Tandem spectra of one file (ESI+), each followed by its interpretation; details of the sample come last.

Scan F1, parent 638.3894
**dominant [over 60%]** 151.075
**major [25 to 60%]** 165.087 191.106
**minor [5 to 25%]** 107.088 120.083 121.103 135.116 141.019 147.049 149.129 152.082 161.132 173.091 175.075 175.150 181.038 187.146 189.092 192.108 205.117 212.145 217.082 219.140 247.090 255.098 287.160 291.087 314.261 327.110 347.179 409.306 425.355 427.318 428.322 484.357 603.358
Tentative composition C34H56NO10+. Estimated probability 0.76. Retention 361 s.
Annotated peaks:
135.116 C10H15+
151.075 C9H11O2+
161.132 C12H17+
175.075 C11H11O2+
191.106 C12H15O2+
291.087 C15H15O6+
327.110 C18H17NO5+•
347.179 C27H23+
409.306 C28H41O2+
427.318 C28H43O3+

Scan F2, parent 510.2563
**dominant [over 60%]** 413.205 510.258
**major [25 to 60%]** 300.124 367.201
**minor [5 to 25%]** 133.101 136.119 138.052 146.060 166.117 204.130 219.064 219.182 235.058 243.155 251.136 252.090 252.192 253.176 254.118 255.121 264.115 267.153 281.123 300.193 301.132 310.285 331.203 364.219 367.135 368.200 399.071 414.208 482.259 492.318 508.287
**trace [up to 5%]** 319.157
Likely formula C26H37N3O6 ([M+Na]+, ion C26H37N3NaO6+). A better scan would help confirm this. Estimated probability 0.76. Retention 340 s.
Annotated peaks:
133.101 C10H13+
138.052 C5H9NNaO2+
146.060 C9H8NO+
219.064 C12H11O4+
219.182 C12H24N2Na+
235.058 C10H12NaO5+
243.155 C11H24NaO4+
251.136 C11H20N2NaO3+
254.118 C16H16NO2+
255.121 C13H19O5+
264.115 C7H19N3NaO6+
267.153 C10H23N2O6+
281.123 C15H18N2NaO2+
301.132 C18H18N2NaO+
364.219 C17H31N3NaO4+
482.259 C25H37N3NaO5+ (CO lost)
510.258 C26H37N3NaO6+ precursor

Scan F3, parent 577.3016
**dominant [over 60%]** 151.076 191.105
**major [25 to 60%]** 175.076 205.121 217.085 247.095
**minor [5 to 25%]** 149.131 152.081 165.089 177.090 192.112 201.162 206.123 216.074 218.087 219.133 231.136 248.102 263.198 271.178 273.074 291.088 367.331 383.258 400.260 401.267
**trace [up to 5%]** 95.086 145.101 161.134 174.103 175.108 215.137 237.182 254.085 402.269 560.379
Tentative composition C31H45O10+. Estimated probability 0.63. Retention 363 s.
Annotated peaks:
149.131 C11H17+
151.076 C9H11O2+
175.076 C11H11O2+
177.090 C11H13O2+
191.105 C12H15O2+
201.162 C15H21+
205.121 C13H17O2+
217.085 C13H13O3+
231.136 C15H19O2+
247.095 C14H15O4+
273.074 C15H13O5+
383.258 C25H35O3+
401.267 C25H37O4+

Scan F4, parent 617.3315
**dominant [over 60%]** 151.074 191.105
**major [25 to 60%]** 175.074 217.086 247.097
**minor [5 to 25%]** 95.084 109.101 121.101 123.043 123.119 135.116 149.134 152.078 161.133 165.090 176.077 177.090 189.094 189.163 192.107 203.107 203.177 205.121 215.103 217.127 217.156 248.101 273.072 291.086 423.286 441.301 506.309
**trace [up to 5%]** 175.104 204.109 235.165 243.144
Tentative composition C34H49O10+. Estimated probability 0.75. Retention 397 s.
Annotated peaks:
109.101 C8H13+
121.101 C9H13+
123.043 C7H7O2+
135.116 C10H15+
151.074 C9H11O2+
165.090 C10H13O2+
175.074 C11H11O2+
177.090 C11H13O2+
189.163 C14H21+
191.105 C12H15O2+
203.177 C15H23+
205.121 C13H17O2+
217.086 C13H13O3+
247.097 C14H15O4+
291.086 C15H15O6+
423.286 C28H39O3+
441.301 C28H41O4+

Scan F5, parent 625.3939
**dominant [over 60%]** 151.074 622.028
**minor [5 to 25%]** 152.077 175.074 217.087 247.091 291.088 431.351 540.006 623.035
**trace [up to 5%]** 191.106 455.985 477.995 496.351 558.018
Likely formula C34H56O10 ([M+H]+, ion C34H57O10+). Retention 389 s.

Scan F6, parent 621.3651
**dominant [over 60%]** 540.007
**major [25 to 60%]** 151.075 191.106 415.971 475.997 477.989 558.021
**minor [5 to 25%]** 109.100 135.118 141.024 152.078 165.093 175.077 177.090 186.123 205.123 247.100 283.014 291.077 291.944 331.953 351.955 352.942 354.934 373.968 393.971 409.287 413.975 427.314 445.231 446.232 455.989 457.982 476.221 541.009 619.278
Tentative composition C34H53O10+. A better scan would help confirm this. Much of the strong signal is not assigned to this ion. Retention 363 s.

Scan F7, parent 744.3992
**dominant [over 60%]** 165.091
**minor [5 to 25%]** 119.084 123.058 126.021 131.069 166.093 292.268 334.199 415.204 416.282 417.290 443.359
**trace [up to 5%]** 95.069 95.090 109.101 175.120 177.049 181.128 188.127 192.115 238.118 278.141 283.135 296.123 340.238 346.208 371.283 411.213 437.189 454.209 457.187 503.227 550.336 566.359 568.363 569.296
Likely formula C37H61NO12S ([M+H]+, ion C37H62NO12S+). A better scan would help confirm this. Estimated probability 0.84. Retention 363 s.
Structure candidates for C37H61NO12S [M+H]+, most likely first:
Cc1c(C)c2c(c(C)c1OC1OC(C(=O)O)C(O)C(O)C1O)CCC(C)(CCCC(C)CCCC(C)CCCC(C)C(=O)NCCS(=O)(=O)O)O2 (in silico), p=0.17
something else, p=0.83
Annotated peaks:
119.084 C9H11+
126.021 C2H8NO3S+
131.069 C6H11O3+
165.091 C10H13O2+
334.199 C19H28NO4+
416.282 C22H42NO4S+
454.209 C19H36NO9S+
568.363 C31H54NO6S+

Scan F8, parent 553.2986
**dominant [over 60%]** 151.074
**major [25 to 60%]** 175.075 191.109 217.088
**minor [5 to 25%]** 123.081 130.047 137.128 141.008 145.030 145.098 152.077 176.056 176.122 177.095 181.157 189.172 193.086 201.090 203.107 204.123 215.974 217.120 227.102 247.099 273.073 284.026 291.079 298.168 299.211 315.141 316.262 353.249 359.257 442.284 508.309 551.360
Tentative composition C29H45O10+. This ion alone may not settle the call. Estimated probability 0.72. Retention 359 s.
Annotated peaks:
151.074 C9H11O2+
175.075 C11H11O2+
181.157 C12H21O+
193.086 C11H13O3+
201.090 C13H13O2+
273.073 C15H13O5+
315.141 C15H23O7+
359.257 C23H35O3+

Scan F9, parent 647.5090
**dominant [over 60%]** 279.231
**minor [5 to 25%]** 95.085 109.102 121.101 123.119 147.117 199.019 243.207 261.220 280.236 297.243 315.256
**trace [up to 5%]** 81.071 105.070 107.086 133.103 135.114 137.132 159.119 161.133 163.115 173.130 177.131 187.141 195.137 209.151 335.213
Tentative composition C36H71O9+. Estimated probability 0.57. Retention 371 s.
Annotated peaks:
95.085 C7H11+
121.101 C9H13+
147.117 C11H15+
261.220 C18H29O+
279.231 C18H31O2+

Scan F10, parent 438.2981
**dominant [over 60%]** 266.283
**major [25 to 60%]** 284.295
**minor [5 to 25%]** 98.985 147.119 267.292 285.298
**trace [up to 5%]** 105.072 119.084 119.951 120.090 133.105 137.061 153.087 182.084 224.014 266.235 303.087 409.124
A weak lead: LPE O-16:1, C21H44NO6P, [M+H]+. A better scan would help confirm this. Estimated probability 0.69. Retention 405 s.
Annotated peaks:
98.985 H4O4P+
266.283 C18H36N+

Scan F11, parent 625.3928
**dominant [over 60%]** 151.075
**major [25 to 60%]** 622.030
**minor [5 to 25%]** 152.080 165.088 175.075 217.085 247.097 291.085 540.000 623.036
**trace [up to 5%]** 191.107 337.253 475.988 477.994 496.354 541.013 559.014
Likely formula C34H56O10 ([M+H]+, ion C34H57O10+). Likely class: Prenol lipids. Estimated probability 0.89. Retention 390 s.
Annotated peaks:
151.075 C9H11O2+
175.075 C11H11O2+
191.107 C12H15O2+
217.085 C13H13O3+
247.097 C14H15O4+
291.085 C15H15O6+

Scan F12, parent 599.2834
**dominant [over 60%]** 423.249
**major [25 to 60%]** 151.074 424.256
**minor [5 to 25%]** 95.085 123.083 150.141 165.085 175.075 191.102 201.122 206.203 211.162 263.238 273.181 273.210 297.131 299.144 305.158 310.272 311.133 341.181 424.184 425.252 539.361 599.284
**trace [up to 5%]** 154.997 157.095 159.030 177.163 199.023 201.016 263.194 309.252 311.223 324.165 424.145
Tentative composition C31H44NaO10+. A better scan would help confirm this. Estimated probability 0.75. Retention 361 s.
Annotated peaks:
95.085 C7H11+
151.074 C9H11O2+
175.075 C11H11O2+
177.163 C13H21+
191.102 C10H16NaO2+
199.023 C8H7O6+
201.016 C9H6NaO4+
273.181 C16H26NaO2+
299.144 C13H24NaO6+
305.158 C14H25O7+
311.133 C12H23O9+
341.181 C14H29O9+
423.249 C25H36NaO4+
424.256 C25H37NaO4+•
425.252 C23H37O7+
599.284 C31H44NaO10+ precursor

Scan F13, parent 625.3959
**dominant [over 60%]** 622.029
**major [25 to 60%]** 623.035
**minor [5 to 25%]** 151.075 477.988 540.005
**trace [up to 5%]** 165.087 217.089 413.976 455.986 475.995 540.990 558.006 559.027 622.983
Tentative composition C34H57O10+. A better scan would help confirm this. Much of the strong signal is not assigned to this ion. Retention 385 s.

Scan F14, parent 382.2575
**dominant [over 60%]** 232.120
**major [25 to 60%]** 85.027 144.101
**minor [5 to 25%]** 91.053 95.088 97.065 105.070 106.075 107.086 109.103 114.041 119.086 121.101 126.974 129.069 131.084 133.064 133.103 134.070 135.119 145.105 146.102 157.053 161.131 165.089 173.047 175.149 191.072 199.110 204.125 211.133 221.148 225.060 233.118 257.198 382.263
Tentative composition C21H36NO5+. Retention 329 s.

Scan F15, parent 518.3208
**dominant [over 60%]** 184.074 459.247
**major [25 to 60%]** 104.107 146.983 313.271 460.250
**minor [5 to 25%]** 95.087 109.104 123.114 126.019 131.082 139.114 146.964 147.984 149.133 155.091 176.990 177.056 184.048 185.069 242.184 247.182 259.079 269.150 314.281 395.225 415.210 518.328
A weak lead: LPC 16:0, C24H50NO7P, [M+Na]+. Estimated probability 0.67. Retention 399 s.
Annotated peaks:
104.107 C5H14NO+
126.019 C5H4NO3+
146.983 C4H4O4P+
149.133 C11H17+
313.271 C19H37O3+
459.247 C21H41NaO7P+ (C3H9N lost)

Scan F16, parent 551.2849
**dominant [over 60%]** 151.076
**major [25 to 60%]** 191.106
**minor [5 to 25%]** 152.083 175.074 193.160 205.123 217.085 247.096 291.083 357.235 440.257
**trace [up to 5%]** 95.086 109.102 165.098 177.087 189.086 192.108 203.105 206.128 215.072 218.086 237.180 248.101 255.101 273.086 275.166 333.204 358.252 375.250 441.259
Tentative composition C29H43O10+. This ion alone may not settle the call. Estimated probability 0.82. Retention 346 s.
Annotated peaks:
151.076 C9H11O2+
175.074 C11H11O2+
191.106 C12H15O2+
203.105 C13H15O2+
217.085 C13H13O3+
247.096 C14H15O4+
255.101 C16H15O3+
291.083 C15H15O6+
375.250 C23H35O4+

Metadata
Organism: Mus musculus
MS platform: maXis
Preparation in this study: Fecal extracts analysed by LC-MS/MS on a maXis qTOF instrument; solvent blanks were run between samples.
Study design: Mouse fecal samples were collected longitudinally before and after antibiotic treatment, with mice gavaged with different bile acids. The design follows each mouse over time: pre-antibiotic, during treatment, and recovery.
Material: feces
Method: maXis qTOF, LC-MS/MS
Treatment: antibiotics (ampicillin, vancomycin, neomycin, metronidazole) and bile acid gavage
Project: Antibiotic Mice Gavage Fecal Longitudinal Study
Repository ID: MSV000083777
